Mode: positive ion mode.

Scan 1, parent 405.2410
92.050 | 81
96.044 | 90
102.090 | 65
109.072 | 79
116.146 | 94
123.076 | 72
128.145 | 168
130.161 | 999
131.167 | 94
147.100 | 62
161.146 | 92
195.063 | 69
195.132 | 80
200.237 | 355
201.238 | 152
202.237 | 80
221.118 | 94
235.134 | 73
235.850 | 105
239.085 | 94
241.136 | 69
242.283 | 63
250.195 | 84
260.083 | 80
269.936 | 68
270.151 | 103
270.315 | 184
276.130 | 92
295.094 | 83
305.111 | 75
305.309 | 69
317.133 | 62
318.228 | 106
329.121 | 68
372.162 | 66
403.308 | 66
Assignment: Low-mass fragments fit 130.161 C8H20N+, 128.145 C8H18N+. Observed at 9.8 min.

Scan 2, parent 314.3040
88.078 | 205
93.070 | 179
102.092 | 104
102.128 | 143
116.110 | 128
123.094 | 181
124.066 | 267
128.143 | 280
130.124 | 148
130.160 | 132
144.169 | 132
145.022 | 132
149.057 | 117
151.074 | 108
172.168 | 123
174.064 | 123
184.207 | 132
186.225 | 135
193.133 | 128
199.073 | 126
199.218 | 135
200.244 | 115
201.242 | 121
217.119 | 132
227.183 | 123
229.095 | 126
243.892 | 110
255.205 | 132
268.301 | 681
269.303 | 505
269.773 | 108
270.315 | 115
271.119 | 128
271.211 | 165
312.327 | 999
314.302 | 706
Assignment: Mass differences fit CO2 to 270.315, CH2O2 to 268.301. Low-mass fragments fit 130.160 C8H20N+, 128.143 C8H18N+, 102.128 C6H16N+, 88.078 C4H10NO+. Observed at 9.9 min.

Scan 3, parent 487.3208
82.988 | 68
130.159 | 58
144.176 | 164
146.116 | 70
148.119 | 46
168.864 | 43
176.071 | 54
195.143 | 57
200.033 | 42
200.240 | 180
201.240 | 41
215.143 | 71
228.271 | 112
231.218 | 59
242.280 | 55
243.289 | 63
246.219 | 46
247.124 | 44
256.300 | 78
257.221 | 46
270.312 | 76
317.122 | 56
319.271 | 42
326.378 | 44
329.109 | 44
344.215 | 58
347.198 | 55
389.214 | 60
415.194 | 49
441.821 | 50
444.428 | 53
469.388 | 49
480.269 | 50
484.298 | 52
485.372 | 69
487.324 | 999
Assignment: Low-mass fragments fit 144.176 C9H22N+, 130.159 C8H20N+. Observed at 10.0 min.

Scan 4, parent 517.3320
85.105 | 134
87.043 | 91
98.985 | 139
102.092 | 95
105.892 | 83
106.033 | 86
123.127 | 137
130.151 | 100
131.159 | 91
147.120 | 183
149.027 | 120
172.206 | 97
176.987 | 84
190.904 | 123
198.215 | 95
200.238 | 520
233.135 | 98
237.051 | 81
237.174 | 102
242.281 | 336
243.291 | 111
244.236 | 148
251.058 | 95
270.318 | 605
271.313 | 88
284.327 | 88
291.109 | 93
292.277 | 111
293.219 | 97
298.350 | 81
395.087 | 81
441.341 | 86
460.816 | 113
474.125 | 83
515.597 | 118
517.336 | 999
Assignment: Low-mass fragments fit 172.206 C11H26N+, 87.043 C4H7O2+. Observed at 10.1 min.

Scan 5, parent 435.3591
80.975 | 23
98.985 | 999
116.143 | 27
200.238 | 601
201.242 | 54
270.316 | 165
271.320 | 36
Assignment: Tentatively Tris(2-ethylhexyl)phosphate, CCCCC(CC)COP(=O)(OCC(CC)CCCC)OCC(CC)CCCC or a related isomer (C24H51O4P, [M+H]+). (p = 0.53). Observed at 10.1 min.
Chance of each structure for C24H51O4P [M+H]+: Tris(2-ethylhexyl)phosphate, CCCCC(CC)COP(=O)(OCC(CC)CCCC)OCC(CC)CCCC, p=46%; none of these, p=54%
Peak assignments: 98.985 H4O4P+

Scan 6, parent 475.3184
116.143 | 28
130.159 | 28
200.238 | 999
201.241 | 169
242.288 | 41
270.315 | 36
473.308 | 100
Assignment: Ranked ion formulas (unconfirmed): C24H47N2O5S+ 0.11. Observed at 10.2 min.

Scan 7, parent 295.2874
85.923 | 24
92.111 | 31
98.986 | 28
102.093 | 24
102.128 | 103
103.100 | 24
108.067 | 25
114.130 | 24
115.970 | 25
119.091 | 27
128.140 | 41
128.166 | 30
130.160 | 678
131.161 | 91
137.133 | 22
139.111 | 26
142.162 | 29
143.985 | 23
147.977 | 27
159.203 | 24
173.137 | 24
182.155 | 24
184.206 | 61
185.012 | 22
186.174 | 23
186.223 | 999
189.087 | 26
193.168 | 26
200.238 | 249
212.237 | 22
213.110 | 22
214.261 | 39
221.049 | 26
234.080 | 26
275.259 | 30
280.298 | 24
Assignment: Ranked ion formulas (unconfirmed): C17H35N4+ 0.10. Low-mass fragments fit 130.160 C8H20N+, 102.128 C6H16N+. Observed at 10.3 min.

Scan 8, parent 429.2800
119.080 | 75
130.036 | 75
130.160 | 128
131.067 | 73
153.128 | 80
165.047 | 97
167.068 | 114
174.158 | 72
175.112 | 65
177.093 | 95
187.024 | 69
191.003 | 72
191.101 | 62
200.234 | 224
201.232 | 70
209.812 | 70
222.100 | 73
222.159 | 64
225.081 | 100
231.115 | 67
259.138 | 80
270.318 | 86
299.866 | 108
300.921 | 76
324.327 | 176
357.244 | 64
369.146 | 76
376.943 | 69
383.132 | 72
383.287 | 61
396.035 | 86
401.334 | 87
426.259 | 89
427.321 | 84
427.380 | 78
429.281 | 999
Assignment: Low-mass fragments fit 174.158 C8H20N3O+, 130.160 C8H20N+, 119.080 C4H11N2O2+. Observed at 10.4 min.

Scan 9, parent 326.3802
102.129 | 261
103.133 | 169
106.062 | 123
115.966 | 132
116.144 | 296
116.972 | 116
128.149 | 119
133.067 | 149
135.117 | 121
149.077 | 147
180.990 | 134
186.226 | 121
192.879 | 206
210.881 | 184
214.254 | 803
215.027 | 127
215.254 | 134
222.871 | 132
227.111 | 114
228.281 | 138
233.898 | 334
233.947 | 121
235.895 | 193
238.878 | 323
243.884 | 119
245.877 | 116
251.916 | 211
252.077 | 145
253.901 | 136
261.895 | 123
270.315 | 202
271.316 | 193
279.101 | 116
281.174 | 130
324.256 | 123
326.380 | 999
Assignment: Best ion formula, uncertain: C22H48N+. This scan alone may not settle the call. Much of the strong signal is not assigned to this ion. Observed at 10.5 min.

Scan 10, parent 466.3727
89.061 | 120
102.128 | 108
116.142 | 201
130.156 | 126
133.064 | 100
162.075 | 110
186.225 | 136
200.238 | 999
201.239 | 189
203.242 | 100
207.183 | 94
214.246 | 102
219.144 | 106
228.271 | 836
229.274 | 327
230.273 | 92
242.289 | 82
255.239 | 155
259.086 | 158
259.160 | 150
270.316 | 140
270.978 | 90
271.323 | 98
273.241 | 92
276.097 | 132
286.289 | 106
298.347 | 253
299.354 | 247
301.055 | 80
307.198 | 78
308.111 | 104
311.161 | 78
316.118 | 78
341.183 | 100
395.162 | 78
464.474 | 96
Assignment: Low-mass fragments fit 116.142 C7H18N+, 102.128 C6H16N+, 89.061 C4H9O2+. Observed at 10.7 min.

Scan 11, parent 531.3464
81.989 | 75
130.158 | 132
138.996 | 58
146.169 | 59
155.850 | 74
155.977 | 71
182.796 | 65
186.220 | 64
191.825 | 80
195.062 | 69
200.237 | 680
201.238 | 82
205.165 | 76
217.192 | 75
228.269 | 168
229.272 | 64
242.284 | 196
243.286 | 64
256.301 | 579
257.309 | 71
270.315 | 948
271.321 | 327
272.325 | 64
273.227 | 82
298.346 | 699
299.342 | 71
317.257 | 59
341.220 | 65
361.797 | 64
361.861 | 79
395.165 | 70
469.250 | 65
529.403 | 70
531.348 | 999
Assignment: Ranked ion formulas (unconfirmed): C27H51N2O6S+ 0.33. Low-mass fragments fit 130.158 C8H20N+. Observed at 10.7 min.

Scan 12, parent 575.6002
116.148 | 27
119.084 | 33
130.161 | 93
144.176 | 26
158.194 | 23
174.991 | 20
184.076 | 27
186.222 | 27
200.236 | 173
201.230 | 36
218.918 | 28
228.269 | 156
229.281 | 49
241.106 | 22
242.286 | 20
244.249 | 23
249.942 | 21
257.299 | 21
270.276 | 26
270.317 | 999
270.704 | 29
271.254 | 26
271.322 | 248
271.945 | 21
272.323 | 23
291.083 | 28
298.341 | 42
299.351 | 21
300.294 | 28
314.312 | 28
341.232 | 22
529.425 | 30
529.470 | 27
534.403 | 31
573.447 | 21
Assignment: Ranked ion formulas (unconfirmed): C37H75N4+ 0.13. Low-mass fragments fit 130.161 C8H20N+. Observed at 10.7 min.

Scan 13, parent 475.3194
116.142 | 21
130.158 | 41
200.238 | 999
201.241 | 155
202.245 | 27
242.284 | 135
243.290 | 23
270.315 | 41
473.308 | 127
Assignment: Ranked ion formulas (unconfirmed): C24H47N2O5S+ 0.22. Observed at 10.7 min.

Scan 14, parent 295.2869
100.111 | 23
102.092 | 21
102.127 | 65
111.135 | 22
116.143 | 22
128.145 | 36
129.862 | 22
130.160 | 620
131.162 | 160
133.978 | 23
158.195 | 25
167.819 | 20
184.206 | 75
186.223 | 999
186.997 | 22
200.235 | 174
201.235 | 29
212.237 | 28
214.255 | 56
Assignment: Ranked ion formulas (unconfirmed): C17H35N4+ 0.11. Low-mass fragments fit 130.160 C8H20N+, 102.127 C6H16N+. Observed at 10.9 min.

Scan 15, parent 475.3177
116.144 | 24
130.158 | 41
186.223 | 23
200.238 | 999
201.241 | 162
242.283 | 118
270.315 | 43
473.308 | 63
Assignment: Ranked ion formulas (unconfirmed): C27H43N2O5+ 0.33. Observed at 11.3 min.

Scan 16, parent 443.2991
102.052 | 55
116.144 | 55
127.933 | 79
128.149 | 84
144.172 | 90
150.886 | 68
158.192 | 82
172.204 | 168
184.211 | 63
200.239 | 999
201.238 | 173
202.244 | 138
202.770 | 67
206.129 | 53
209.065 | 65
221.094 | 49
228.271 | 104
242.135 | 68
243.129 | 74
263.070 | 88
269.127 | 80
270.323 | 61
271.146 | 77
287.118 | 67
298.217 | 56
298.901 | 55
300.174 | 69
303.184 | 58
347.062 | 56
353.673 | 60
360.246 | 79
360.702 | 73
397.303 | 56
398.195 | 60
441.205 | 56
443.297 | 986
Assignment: Low-mass fragments fit 172.204 C11H26N+, 158.192 C10H24N+, 116.144 C7H18N+. Observed at 11.3 min.

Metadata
Mass spectrometer: maXis
Sample metadata: run type: blank
Project: Cave Bacteria Metabolic Profiling
